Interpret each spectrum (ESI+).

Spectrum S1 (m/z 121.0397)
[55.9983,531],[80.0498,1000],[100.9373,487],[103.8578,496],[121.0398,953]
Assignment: The ion is C6H5N2O+. A better scan would help confirm this. Much of the strong signal is not assigned to this ion. The spectrum may be mixed. It comes off at 4.2 min. Energy setting: 35.

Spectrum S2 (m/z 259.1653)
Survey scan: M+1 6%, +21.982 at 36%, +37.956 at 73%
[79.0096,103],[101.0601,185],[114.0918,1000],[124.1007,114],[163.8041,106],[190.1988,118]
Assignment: Best ion formula, uncertain: C12H23N2O4+. Estimated probability 0.71. It comes off at 4.3 min. Energy setting: 35.
Peaks:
114.0918: C6H12NO+ loss of C6H11NO3
101.0601: C5H9O2+ loss of C7H14N2O2

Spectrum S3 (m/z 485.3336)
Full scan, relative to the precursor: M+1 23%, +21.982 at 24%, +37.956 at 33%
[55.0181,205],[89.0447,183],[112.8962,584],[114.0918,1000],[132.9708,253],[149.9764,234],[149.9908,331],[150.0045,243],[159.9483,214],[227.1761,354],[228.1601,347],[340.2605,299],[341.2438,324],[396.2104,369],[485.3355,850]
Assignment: No formula scored well. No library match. It comes off at 4.5 min. Energy setting: 35.

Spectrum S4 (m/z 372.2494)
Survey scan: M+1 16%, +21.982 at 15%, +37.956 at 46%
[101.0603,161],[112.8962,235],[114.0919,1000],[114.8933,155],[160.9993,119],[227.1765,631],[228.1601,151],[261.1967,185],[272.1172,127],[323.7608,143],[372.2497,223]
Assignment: Best ion formula, uncertain: C18H34N3O5+. Estimated probability 0.68. It comes off at 4.5 min. Energy setting: 35.
Peaks:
372.2497: C18H34N3O5+ (precursor)
261.1967: C16H25N2O+ loss of C2H9NO4
228.1601: C12H22NO3+ loss of C6H12N2O2
227.1765: C12H23N2O2+ loss of C6H11NO3
114.0919: C6H12NO+
101.0603: C5H9O2+

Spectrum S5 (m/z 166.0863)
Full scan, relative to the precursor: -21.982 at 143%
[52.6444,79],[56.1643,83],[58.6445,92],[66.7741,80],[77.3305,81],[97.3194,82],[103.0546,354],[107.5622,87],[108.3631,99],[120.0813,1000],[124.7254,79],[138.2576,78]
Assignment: C9H12NO2+; most likely C9H11NO2 as [M+H]+. No structure assigned. A better scan would help confirm this. Estimated probability 0.85. It comes off at 5.2 min. Energy setting: 35.
Candidates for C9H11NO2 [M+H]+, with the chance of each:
Phenylalanine, NC(Cc1ccccc1)C(=O)O 0.33
Atrolactamide, CC(O)(C(N)=O)c1ccccc1 0.04
none of these 0.63
Peaks:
120.0813: C8H10N+ loss of CH2O2
103.0546: C8H7+ loss of CH5NO2

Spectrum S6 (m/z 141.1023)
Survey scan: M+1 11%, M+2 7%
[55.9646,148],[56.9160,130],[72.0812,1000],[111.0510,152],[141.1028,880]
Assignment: C7H13N2O+; most likely C7H12N2O as [M+H]+. No structure assigned. Estimated probability 0.72. It comes off at 5.3 min. Energy setting: 35.
Peaks:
141.1028: C7H13N2O+ (precursor)
72.0812: C4H10N+ loss of C3H3NO

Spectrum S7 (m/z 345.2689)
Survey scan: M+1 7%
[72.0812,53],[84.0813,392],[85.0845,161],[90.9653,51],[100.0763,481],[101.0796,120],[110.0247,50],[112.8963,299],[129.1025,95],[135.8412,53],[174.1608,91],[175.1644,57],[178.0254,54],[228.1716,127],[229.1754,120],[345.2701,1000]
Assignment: No formula scored well. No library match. It comes off at 5.7 min. Energy setting: 35.

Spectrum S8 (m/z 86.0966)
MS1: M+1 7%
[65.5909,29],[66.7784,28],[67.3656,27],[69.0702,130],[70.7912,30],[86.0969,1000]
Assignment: The ion is C5H12N+. A better scan would help confirm this. Estimated probability 0.98. It comes off at 5.7 min. Energy setting: 35.
Peaks:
86.0969: C5H12N+ (precursor)
69.0702: C5H9+ loss of NH3

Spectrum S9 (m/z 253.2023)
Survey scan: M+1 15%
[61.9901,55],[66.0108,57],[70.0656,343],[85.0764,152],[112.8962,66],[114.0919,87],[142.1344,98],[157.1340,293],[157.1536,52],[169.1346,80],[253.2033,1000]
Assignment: Ranked ion formulas (unconfirmed): C13H25N4O+, score 0.84. Top candidate: [M+H]+ of C13H24N4O. Assuming C13H25N4O+: main product ions: 169.1346 C9H17N2O+, 157.1340 C8H17N2O+, 142.1344 C7H16N3+, 114.0919 C6H12NO+, 85.0764 C4H9N2+, 70.0656 C4H8N+. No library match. It comes off at 5.8 min. Energy setting: 35.

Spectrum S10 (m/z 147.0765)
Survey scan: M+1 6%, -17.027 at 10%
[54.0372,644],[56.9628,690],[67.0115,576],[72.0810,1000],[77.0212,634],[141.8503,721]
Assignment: Best ion formula, uncertain: C5H11N2O3+. Much of the strong signal is not assigned to this ion. It comes off at 5.9 min. Energy setting: 35.

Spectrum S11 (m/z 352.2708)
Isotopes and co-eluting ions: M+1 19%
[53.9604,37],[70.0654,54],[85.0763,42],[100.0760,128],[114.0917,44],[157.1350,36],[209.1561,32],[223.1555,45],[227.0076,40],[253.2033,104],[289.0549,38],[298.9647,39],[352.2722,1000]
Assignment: No formula scored well. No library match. It comes off at 5.9 min. Energy setting: 35.

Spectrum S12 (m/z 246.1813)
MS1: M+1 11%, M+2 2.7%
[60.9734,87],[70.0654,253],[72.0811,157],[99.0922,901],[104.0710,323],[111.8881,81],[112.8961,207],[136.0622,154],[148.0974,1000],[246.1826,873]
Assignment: Ranked ion formulas (unconfirmed): C11H24N3O3+, score 0.84. Top candidate: [M+H]+ of C11H23N3O3. Assuming C11H24N3O3+: assigned ions: 148.0974 C6H14NO3+, 104.0710 C4H10NO2+, 99.0922 C5H11N2+, 72.0811 C4H10N+, 70.0654 C4H8N+. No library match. It comes off at 6.0 min. Energy setting: 35.

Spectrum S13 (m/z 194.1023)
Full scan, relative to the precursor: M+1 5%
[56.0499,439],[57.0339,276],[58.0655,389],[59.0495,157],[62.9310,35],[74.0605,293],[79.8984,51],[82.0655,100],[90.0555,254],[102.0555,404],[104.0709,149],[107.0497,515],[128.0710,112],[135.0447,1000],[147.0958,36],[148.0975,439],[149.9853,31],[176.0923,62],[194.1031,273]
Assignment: The ion is C7H16NO5+. Class: Carboxylic acids and derivatives. Estimated probability 0.98. It comes off at 6.1 min. Energy setting: 35.
Peaks:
194.1031: C7H16NO5+ (precursor)
176.0923: C7H14NO4+ loss of H2O
148.0975: C6H14NO3+ loss of CH2O2
128.0710: C6H10NO2+ loss of CH6O3
104.0709: C4H10NO2+ loss of C3H6O3
102.0555: C4H8NO2+ loss of C3H8O3
90.0555: C3H8NO2+ loss of C4H8O3
82.0655: C5H8N+ loss of C2H8O5
74.0605: C3H8NO+ loss of C4H8O4
59.0495: C3H7O+ loss of C4H9NO4
58.0655: C3H8N+ loss of C4H8O5
57.0339: C3H5O+ loss of C4H11NO4
56.0499: C3H6N+ loss of C4H10O5

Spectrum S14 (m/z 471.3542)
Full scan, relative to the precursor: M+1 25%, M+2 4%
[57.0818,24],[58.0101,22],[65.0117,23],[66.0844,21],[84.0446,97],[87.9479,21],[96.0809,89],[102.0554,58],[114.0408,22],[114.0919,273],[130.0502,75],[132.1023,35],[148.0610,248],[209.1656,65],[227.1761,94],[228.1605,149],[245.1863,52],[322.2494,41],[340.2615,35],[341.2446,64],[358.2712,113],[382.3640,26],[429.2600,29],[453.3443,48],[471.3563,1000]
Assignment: Tentatively NCCCCCC(=O)NCCCCCC(=O)NCCCCCC(=O)NCCCCCC(=O)O (C24H46N4O5, [M+H]+). A better scan would help confirm this. Estimated probability 0.70. It comes off at 6.2 min. Energy setting: 35.
Candidates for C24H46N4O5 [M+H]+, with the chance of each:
NCCCCCC(=O)NCCCCCC(=O)NCCCCCC(=O)NCCCCCC(=O)O 0.70
none of these 0.30
Peaks:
471.3563: C24H47N4O5+ (precursor)
453.3443: C24H45N4O4+ loss of H2O
358.2712: C18H36N3O4+ loss of C6H11NO
341.2446: C18H33N2O4+ loss of C6H14N2O
340.2615: C18H34N3O3+ loss of C6H13NO2
322.2494: C18H32N3O2+ loss of C6H15NO3
245.1863: C12H25N2O3+
228.1605: C12H22NO3+
227.1761: C12H23N2O2+
209.1656: C12H21N2O+
148.0610: C5H10NO4+
132.1023: C6H14NO2+
130.0502: C5H8NO3+
114.0919: C6H12NO+
102.0554: C4H8NO2+
96.0809: C6H10N+
84.0446: C4H6NO+

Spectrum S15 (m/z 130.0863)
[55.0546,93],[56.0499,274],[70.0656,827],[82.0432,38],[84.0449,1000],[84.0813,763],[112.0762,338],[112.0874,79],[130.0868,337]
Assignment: C6H12NO2+; most likely C6H11NO2 as [M+H]+. No structure assigned. Estimated probability 0.84. The spectrum may be mixed. It comes off at 6.2 min. Energy setting: 35.
Candidates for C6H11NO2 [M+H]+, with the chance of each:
3-iminohexanoic acid, CCCC(=N)CC(=O)O 0.06
5-iminohexanoic acid, CC(=N)CCCC(=O)O 0.04
O=C(O)CC1CCCN1 0.04
none of these 0.86
Peaks:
130.0868: C6H12NO2+ (precursor)
112.0762: C6H10NO+ loss of H2O
84.0813: C5H10N+ loss of CH2O2
84.0449: C4H6NO+ loss of C2H6O
70.0656: C4H8N+ loss of C2H4O2
56.0499: C3H6N+ loss of C3H6O2
55.0546: C4H7+ loss of C2H5NO2

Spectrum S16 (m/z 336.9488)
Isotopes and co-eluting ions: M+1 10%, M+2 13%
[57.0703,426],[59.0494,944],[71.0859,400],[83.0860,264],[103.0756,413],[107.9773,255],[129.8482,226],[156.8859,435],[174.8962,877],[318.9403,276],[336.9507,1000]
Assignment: Neutral losses: H2O to 318.9403, C6H10O5 to 174.8962, C6H12O6 to 156.8859. No formula scored well. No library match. It comes off at 6.4 min. Energy setting: 35.

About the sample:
Organism: Vibrio cholerae
Instrument: Thermo Fusion Orbitrap
Study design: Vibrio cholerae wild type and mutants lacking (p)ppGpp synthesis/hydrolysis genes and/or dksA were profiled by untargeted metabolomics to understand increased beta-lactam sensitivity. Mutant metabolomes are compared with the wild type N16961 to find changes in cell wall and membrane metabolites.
This injection: method: hilic pos; strain: N16961 background; material: bacterial cells; sample source: Bacterial origin; factor: mutanat
Study: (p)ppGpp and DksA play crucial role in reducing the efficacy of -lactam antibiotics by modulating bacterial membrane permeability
